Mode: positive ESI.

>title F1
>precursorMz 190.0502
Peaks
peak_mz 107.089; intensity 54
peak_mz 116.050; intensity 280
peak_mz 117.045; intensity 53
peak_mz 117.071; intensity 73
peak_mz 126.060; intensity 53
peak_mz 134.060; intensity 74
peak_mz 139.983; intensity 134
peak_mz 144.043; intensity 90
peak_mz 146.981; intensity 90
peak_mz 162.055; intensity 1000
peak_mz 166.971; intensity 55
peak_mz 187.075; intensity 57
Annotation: Best ion formula, uncertain: C10H8NO3+. This spectrum alone may not be enough to confirm it. RT 73 s.
Ranked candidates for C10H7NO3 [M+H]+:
Kynurenic acid, O=C(O)c1cc(=O)c2ccccc2[nH]1 18%
8-hydroxy-2-quinolinecarboxylic acid, O=C(O)c1ccc2cccc(O)c2n1 5%
none of these 77%
Assigned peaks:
116.050 = C8H6N+ (loss of C2H2O3)
134.060 = C8H8NO+ (loss of C2O2)
162.055 = C9H8NO2+ (loss of CO)

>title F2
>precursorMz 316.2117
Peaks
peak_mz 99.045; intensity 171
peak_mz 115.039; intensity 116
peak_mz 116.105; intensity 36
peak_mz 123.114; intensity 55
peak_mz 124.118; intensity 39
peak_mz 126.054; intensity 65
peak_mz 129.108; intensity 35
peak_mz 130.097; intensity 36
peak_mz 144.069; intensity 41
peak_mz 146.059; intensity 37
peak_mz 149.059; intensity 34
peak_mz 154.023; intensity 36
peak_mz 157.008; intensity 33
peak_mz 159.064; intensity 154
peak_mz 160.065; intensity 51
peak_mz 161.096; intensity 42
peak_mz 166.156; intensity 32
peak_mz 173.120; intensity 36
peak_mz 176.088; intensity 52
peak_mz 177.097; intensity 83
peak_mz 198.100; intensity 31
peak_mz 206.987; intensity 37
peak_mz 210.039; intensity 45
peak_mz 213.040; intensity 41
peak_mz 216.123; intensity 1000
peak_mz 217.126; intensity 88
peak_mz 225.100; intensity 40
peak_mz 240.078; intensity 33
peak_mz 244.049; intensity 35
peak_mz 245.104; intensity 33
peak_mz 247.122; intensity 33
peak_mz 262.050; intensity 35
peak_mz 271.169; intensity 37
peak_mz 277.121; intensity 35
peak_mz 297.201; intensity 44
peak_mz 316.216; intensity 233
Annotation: C16H30NO5+; most likely C16H29NO5 as [M+H]+. No structure assigned. This scan alone may not settle the call. RT 90 s.
Ranked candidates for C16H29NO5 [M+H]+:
COC(=O)CCC(=O)OCCN1C(C)(C)CC(O)CC1(C)C 35%
C=C(CC(=O)OC)OOCCN1C(C)(C)CC(O)CC1(C)C 11%
none of these 54%
Assigned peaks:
99.045 = C5H7O2+
115.039 = C5H7O3+
161.096 = C11H13O+
216.123 = C10H18NO4+
316.216 = C16H30NO5+ precursor

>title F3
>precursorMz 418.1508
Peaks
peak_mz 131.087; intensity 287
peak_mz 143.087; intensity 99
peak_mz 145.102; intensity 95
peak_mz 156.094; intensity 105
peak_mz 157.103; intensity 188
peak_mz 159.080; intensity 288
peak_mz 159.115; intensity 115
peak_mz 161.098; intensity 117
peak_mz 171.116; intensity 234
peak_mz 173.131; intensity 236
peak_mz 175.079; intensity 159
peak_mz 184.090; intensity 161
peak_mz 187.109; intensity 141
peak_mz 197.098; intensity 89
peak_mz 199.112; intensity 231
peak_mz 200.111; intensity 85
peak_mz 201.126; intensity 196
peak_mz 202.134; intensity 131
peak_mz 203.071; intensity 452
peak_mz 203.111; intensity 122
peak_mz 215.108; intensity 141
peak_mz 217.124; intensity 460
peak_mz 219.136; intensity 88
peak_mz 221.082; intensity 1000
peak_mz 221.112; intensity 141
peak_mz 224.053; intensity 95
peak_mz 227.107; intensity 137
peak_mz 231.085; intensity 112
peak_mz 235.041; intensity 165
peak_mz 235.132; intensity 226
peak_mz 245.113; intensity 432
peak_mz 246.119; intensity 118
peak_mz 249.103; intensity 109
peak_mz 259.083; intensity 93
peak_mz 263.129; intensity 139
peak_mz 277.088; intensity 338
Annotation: By mass alone: 145.102 C11H13+, 143.087 C11H11+. No formula scored well. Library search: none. RT 126 s.

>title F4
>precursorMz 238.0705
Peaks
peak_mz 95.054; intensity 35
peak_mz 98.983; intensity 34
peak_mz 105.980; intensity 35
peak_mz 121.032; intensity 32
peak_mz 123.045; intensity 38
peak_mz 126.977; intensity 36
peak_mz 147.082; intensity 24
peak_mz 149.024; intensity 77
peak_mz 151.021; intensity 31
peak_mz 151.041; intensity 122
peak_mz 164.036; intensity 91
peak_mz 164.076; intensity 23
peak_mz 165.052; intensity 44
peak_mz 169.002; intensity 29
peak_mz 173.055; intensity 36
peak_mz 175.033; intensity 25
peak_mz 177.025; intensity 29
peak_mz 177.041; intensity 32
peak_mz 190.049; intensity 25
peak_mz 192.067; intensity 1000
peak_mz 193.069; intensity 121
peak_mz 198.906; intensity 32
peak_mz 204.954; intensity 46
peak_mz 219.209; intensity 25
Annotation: Best ion formula, uncertain: C11H12NO5+. This scan alone may not settle the call. RT 135 s.
Assigned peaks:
149.024 = C8H5O3+ (loss of C3H7NO2)
192.067 = C10H10NO3+ (loss of CH2O2)

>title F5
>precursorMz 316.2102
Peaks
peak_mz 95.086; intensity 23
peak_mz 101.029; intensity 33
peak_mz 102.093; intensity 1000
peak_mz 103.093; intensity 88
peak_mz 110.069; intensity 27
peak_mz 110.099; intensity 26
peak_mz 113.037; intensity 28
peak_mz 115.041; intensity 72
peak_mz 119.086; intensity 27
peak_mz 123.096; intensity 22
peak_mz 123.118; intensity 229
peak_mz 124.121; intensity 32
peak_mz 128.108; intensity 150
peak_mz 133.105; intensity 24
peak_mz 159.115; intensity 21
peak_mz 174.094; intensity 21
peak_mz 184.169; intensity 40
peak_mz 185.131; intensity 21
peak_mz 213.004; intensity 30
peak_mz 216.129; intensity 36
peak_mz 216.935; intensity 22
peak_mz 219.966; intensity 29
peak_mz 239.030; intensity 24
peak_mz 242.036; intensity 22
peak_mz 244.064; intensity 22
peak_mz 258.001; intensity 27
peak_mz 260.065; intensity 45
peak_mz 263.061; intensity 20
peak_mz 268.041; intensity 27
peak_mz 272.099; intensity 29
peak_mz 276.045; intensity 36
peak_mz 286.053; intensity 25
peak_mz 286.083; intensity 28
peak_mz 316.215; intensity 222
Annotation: By mass alone: 123.118 C9H15+. No formula scored well. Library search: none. RT 137 s.

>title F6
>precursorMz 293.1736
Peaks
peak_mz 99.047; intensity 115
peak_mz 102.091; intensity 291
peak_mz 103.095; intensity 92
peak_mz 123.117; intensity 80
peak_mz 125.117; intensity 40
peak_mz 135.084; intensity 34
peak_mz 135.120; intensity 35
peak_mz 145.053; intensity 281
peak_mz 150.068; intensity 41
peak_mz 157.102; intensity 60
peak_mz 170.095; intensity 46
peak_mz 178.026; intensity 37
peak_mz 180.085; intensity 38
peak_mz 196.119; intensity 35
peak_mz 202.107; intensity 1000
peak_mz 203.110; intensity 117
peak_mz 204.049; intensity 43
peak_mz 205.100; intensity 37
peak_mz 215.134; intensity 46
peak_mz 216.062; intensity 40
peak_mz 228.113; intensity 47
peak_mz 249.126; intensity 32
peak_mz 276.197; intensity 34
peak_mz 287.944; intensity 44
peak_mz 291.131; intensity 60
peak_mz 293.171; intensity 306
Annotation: Best ion formula, uncertain: C17H25O4+. This spectrum alone may not be enough to confirm it. Much of the strong signal is not assigned to this ion. RT 154 s.

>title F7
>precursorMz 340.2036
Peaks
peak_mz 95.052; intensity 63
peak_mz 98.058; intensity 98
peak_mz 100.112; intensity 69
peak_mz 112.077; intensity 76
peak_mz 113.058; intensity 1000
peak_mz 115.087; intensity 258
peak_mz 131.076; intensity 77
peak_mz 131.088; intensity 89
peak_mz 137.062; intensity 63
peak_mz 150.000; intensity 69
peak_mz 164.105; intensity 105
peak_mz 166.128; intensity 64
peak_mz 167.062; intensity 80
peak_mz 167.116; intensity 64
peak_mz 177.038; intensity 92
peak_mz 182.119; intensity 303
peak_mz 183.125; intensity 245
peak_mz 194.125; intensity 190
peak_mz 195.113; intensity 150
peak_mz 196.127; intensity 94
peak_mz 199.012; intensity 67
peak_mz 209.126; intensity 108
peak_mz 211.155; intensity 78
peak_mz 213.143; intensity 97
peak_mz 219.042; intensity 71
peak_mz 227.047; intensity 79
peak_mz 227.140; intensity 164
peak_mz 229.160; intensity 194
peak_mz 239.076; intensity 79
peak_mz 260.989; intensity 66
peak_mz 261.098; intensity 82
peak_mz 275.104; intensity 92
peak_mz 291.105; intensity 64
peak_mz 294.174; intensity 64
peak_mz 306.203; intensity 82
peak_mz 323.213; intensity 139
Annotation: By mass alone: 115.087 C5H11N2O+, 100.112 C6H14N+. No formula scored well. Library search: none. RT 164 s.

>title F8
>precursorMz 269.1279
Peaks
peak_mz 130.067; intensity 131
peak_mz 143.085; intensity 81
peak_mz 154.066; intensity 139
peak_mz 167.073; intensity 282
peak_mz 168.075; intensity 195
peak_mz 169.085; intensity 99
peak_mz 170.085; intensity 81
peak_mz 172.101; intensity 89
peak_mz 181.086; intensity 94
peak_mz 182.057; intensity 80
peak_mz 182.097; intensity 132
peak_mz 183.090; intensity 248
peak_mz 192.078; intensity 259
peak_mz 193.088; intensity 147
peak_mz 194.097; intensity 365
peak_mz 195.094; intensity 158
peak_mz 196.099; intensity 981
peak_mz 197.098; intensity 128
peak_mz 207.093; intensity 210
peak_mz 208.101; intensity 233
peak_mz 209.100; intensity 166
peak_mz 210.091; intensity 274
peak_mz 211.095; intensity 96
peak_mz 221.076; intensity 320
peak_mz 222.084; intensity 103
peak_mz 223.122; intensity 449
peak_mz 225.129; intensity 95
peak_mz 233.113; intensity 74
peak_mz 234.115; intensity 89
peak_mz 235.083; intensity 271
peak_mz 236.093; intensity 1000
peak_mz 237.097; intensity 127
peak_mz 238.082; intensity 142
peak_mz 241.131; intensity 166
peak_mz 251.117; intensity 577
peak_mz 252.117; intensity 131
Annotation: Losses from the precursor: C2H5NO2 to 194.097. By mass alone: 143.085 C11H11+. No formula scored well. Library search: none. RT 165 s.

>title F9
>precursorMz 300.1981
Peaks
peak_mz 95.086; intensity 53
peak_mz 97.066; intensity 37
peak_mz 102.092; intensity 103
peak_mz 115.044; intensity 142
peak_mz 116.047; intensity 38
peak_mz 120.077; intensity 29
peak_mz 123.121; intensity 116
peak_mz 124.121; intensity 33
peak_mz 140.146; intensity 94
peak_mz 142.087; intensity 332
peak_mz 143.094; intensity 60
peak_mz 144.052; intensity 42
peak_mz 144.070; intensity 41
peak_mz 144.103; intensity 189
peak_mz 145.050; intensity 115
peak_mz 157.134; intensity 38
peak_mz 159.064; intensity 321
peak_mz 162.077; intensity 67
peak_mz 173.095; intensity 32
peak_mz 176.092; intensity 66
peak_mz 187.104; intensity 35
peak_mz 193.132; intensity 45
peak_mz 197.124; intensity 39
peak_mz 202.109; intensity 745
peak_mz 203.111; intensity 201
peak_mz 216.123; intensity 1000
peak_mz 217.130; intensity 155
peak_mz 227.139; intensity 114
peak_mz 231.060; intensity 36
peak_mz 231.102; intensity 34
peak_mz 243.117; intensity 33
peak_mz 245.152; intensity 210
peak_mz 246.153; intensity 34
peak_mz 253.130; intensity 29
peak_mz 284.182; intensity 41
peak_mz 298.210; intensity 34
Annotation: By mass alone: 144.103 C7H14NO2+, 142.087 C7H12NO2+, 102.092 C5H12NO+, 95.086 C7H11+. No formula scored well. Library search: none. RT 166 s.

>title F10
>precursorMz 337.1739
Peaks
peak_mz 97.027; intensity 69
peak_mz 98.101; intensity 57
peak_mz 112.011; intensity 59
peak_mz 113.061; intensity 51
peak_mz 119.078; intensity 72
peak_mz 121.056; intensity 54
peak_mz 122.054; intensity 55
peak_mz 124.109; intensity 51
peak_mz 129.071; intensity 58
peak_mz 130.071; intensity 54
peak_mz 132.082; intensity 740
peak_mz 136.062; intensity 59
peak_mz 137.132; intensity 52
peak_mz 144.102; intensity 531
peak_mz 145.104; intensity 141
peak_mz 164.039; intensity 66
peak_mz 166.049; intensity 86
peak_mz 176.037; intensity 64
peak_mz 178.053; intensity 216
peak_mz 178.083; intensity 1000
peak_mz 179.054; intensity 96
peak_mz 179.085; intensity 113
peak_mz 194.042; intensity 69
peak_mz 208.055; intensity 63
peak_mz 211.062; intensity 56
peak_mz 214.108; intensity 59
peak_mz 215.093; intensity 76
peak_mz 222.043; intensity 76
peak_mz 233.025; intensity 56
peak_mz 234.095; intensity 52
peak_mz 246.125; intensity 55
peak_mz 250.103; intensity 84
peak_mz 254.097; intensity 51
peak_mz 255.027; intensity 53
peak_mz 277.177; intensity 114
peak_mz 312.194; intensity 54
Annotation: C17H25N2O5+; most likely C17H24N2O5 as [M+H]+. No structure assigned. Likely class: Carboxylic acids and derivatives. This scan alone may not settle the call. RT 170 s.
Ranked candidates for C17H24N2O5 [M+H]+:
CC(C)CC(NC(=O)C(Cc1ccccc1)NCC(=O)O)C(=O)O 31%
none of these 69%
Assigned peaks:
129.071 = C10H9+
132.082 = C9H10N+
137.132 = C10H17+
144.102 = C7H14NO2+
166.049 = C8H8NO3+
214.108 = C10H16NO4+
215.093 = C10H15O5+

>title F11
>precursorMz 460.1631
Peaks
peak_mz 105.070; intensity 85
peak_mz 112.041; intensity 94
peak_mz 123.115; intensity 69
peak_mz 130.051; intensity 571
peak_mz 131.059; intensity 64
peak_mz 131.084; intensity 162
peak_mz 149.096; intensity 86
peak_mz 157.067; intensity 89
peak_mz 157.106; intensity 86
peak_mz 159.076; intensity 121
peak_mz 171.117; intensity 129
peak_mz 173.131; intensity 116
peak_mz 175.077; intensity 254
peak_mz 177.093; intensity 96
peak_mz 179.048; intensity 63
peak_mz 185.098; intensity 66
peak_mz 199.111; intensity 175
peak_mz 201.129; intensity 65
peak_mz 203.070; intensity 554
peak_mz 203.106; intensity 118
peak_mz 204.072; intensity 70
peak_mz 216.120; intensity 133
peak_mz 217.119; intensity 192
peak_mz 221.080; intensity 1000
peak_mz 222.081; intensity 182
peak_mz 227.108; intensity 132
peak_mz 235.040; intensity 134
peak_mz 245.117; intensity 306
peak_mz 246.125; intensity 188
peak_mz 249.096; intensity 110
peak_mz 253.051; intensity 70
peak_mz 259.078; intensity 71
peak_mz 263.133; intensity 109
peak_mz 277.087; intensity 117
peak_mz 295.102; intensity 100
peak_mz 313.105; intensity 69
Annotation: Best ion formula, uncertain: C20H30NO9S+. RT 171 s.
Assigned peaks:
105.070 = C8H9+
149.096 = C10H13O+
157.106 = C9H17S+
171.117 = C13H15+
179.048 = C13H7O+
203.070 = C12H11O3+
221.080 = C12H13O4+
227.108 = C15H15O2+
245.117 = C15H17O3+
246.125 = C15H18O3+•
249.096 = C10H17O7+
253.051 = C15H9O4+
263.133 = C15H21NOS+•
277.087 = C18H13O3+
295.102 = C11H19O9+

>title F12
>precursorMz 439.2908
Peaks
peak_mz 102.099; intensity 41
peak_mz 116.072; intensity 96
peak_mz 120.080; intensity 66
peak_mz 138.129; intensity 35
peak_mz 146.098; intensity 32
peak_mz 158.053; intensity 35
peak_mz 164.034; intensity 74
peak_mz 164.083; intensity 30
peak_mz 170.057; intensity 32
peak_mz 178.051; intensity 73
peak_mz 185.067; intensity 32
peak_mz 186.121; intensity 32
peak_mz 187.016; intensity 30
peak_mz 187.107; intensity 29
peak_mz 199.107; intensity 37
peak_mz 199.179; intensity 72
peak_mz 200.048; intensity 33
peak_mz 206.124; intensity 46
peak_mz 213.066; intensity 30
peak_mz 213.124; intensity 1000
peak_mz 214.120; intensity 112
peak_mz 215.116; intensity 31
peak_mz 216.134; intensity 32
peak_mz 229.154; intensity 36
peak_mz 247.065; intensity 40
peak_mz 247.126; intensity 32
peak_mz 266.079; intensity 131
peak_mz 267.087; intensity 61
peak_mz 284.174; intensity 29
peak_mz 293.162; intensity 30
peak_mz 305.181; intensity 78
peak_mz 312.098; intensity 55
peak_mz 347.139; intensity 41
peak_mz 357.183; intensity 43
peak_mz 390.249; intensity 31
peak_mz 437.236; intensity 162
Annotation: Best ion formula, uncertain: C22H39N4O5+. RT 171 s.
Ranked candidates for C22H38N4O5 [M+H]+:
CCC(C)C(N)C(=O)NC(CC(C)C)C(=O)N1CCCC1C(=O)N1CCCC1C(=O)O 19%
CCC(C)C(NC(=O)C(N)CC(C)C)C(=O)N1CCCC1C(=O)N1CCCC1C(=O)O (in silico) 4%
CCC(C)C(N)C(=O)NC(C(=O)N1CCCC1C(=O)N1CCCC1C(=O)O)C(C)CC (in silico) 3%
CC(C)CC(N)C(=O)NC(CC(C)C)C(=O)N1CCCC1C(=O)N1CCCC1C(=O)O (in silico) 3%
none of these 71%
Assigned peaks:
116.072 = C5H10NO2+
164.034 = C8H6NO3+
213.124 = C10H17N2O3+
214.120 = C9H16N3O3+
305.181 = C12H25N4O5+

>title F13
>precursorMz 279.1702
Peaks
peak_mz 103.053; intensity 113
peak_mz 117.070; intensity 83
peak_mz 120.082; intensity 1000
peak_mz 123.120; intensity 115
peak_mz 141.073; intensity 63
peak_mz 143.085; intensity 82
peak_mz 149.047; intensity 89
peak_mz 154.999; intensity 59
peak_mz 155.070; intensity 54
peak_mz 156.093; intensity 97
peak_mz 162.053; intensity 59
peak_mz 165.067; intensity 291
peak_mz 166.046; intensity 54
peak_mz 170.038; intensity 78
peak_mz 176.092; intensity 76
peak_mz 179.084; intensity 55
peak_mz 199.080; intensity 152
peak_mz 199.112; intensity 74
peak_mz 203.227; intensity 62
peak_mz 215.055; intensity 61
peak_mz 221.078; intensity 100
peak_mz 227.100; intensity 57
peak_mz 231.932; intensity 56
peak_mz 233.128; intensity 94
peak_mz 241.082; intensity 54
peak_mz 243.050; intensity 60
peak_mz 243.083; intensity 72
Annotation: Best ion formula, uncertain: C15H23N2O3+. RT 173 s.

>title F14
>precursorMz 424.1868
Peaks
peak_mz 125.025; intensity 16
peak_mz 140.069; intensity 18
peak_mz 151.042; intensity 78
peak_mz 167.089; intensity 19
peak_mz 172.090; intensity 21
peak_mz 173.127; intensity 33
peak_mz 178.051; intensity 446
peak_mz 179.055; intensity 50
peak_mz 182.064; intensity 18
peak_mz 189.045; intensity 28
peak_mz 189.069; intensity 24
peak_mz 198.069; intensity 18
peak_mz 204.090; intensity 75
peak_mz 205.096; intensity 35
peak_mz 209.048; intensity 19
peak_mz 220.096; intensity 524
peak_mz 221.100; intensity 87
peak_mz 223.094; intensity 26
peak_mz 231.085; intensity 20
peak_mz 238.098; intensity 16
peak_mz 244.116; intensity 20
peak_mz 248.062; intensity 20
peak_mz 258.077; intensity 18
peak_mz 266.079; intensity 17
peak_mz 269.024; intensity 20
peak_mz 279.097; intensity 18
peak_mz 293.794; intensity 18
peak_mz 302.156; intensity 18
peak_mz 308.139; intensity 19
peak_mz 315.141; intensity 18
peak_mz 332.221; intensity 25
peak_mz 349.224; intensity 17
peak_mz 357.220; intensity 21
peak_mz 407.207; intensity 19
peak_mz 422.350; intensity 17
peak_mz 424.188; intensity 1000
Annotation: C23H26N3O5+; most likely C23H25N3O5 as [M+H]+. No structure assigned. RT 174 s.
Assigned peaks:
178.051 = C9H8NO3+
189.069 = C15H9+
204.090 = C11H12N2O2+•
220.096 = C12H14NO3+
424.188 = C23H26N3O5+ precursor

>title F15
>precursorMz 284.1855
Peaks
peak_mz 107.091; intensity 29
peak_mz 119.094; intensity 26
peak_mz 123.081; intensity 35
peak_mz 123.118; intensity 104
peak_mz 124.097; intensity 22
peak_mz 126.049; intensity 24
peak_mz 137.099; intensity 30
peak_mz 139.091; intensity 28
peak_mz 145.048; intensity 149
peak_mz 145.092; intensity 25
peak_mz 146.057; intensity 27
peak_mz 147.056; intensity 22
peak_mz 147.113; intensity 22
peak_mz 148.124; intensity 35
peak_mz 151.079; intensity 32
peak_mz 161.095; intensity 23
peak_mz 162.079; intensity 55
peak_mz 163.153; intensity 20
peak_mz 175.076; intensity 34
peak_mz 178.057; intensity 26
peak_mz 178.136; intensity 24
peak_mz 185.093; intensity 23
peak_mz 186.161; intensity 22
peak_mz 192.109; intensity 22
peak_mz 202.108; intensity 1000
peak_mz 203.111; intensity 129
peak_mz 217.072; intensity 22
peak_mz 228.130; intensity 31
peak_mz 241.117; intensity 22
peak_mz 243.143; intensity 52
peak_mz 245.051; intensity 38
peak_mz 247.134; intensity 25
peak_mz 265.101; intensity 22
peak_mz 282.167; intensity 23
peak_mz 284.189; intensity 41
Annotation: By mass alone: 123.118 C9H15+. Formula candidates: C15H26NO4+ (score 0.35, explains 41%). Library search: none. RT 177 s.

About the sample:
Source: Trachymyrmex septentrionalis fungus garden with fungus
Mass spectrometer: maXis
Material: fungus garden
Strain: JKS1884
Extract: dichloromethane-methanol 2:1
Method: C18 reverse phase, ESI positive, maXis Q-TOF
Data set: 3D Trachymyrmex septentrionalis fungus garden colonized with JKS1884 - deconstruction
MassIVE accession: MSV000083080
